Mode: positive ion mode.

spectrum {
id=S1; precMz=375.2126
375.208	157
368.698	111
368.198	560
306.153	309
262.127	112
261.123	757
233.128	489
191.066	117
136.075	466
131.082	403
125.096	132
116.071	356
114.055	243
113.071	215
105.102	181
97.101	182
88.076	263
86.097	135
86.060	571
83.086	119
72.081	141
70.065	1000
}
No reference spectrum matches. No confident formula. Low-mass fragments fit 116.071 C5H10NO2+, 114.055 C5H8NO2+, 113.071 C5H9N2O+, 105.102 C4H13N2O+, 97.101 C7H13+, 88.076 C4H10NO+, 86.097 C5H12N+, 86.060 C4H8NO+, 83.086 C6H11+, 72.081 C4H10N+, 70.065 C4H8N+. Often a marker: 70.065 (proline immonium); isomers are possible. Elutes at 63 s.

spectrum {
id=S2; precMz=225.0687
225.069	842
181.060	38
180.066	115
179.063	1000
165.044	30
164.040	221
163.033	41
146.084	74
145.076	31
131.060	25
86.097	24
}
Likely formula C10H12N2O2S ([M+H]+, ion C10H13N2O2S+). Elutes at 69 s.
Peak assignments: 163.033 C8H7N2S+; 164.040 C8H8N2S+•; 179.063 C9H11N2S+; 225.069 C10H13N2O2S+ precursor

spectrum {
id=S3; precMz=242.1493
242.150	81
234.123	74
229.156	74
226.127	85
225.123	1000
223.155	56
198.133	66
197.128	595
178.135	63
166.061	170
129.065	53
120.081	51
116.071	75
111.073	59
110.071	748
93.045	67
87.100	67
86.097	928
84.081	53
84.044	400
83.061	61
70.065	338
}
Tentatively CC(C)CC1NC(=O)C(CCC(N)=O)NC1=O or a related isomer (C11H19N3O3, [M+H]+). Elutes at 79 s.
Peak assignments: 70.065 C4H8N+; 84.044 C4H6NO+; 84.081 C5H10N+; 86.097 C5H12N+; 93.045 C5H5N2+; 110.071 C5H8N3+; 116.071 C5H10NO2+; 120.081 C8H10N+; 129.065 C5H9N2O2+; 166.061 C9H10O3+•; 197.128 C10H17N2O2+; 225.123 C11H17N2O3+; 242.150 C11H20N3O3+ precursor
Possible structures for C11H19N3O3 [M+H]+ (probability): CC(C)CC1NC(=O)C(CCC(N)=O)NC1=O 51%; 3-(5-butan-2-yl-3,6-dioxopiperazin-2-yl)propanamide, CCC(C)C1NC(=O)C(CCC(N)=O)NC1=O (in silico) 4%; something else 45%

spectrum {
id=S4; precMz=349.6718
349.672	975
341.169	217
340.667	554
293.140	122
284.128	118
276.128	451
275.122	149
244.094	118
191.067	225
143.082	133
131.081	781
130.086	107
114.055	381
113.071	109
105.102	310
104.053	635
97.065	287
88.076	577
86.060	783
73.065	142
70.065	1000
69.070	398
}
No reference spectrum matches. No confident formula. Low-mass fragments fit 131.081 C5H11N2O2+, 114.055 C5H8NO2+, 113.071 C5H9N2O+, 105.102 C4H13N2O+, 97.065 C6H9O+, 88.076 C4H10NO+, 86.060 C4H8NO+, 73.065 C4H9O+, 70.065 C4H8N+, 69.070 C5H9+. Often a marker: 70.065 (proline immonium); isomers are possible. Elutes at 86 s.

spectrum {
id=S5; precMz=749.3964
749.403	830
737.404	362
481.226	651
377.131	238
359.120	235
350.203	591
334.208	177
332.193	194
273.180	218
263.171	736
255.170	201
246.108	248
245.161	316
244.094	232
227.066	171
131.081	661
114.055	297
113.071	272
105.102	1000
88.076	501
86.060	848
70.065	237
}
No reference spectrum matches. No confident formula. Low-mass fragments fit 131.081 C5H11N2O2+, 114.055 C5H8NO2+, 113.071 C5H9N2O+, 105.102 C4H13N2O+, 88.076 C4H10NO+, 86.060 C4H8NO+, 70.065 C4H8N+. Often a marker: 70.065 (proline immonium); isomers are possible. Elutes at 139 s.

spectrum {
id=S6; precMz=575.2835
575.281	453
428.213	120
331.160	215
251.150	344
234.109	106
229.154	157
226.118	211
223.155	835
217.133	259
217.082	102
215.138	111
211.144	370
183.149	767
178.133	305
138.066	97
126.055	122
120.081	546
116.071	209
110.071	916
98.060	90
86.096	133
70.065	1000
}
Tentatively NC(=O)CCC(NC(=O)C1CCCN1C(=O)C1CCCN1C(=O)C(N)Cc1ccccc1)C(=O)NC(CO)C(=O)O or a related isomer (C27H38N6O8, [M+H]+). Elutes at 155 s.
Peak assignments: 70.065 C4H8N+; 86.096 C5H12N+; 98.060 C5H8NO+; 110.071 C5H8N3+; 116.071 C5H10NO2+; 120.081 C8H10N+; 126.055 C6H8NO2+; 138.066 C6H8N3O+; 178.133 C10H16N3+; 183.149 C10H19N2O+; 211.144 C11H19N2O2+; 215.138 C10H19N2O3+; 217.133 C13H17N2O+; 223.155 C11H19N4O+; 226.118 C10H16N3O3+; 229.154 C11H21N2O3+; 251.150 C12H19N4O2+; 331.160 C13H23N4O6+; 428.213 C18H30N5O7+; 575.281 C27H39N6O8+ precursor
Possible structures for C27H38N6O8 [M+H]+ (probability): NC(=O)CCC(NC(=O)C1CCCN1C(=O)C1CCCN1C(=O)C(N)Cc1ccccc1)C(=O)NC(CO)C(=O)O 44%; something else 56%

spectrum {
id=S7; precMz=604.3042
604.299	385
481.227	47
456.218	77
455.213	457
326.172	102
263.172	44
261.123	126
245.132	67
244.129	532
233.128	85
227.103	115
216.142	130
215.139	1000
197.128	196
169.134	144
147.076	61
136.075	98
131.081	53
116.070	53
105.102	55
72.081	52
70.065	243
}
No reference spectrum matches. No confident formula. Low-mass fragments fit 169.134 C9H17N2O+, 147.076 C5H11N2O3+, 131.081 C5H11N2O2+, 116.070 C5H10NO2+, 105.102 C4H13N2O+, 72.081 C4H10N+, 70.065 C4H8N+. Often a marker: 70.065 (proline immonium); isomers are possible. Elutes at 167 s.

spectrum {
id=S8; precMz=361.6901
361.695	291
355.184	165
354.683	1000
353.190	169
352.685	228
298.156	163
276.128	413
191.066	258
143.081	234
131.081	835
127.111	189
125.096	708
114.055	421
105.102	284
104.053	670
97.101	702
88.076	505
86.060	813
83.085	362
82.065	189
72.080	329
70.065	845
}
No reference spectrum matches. No confident formula. Low-mass fragments fit 143.081 C6H11N2O2+, 131.081 C5H11N2O2+, 114.055 C5H8NO2+, 105.102 C4H13N2O+, 97.101 C7H13+, 88.076 C4H10NO+, 86.060 C4H8NO+, 83.085 C6H11+, 82.065 C5H8N+, 72.080 C4H10N+, 70.065 C4H8N+. Often a marker: 70.065 (proline immonium); isomers are possible. Elutes at 255 s.

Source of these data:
Organism or sample type: Burkholderia cenocepacia
Mass spectrometer: impact II
Preparation in this study: Cultures extracted with ethyl acetate or C18 SPE; extracts analysed by UPLC-HRMS/MS on a Bruker impact II in positive mode.
Run details: extract: C18 SPE; method: positive mode, impact II; strain: J2315; medium: M9 minimal medium
Study: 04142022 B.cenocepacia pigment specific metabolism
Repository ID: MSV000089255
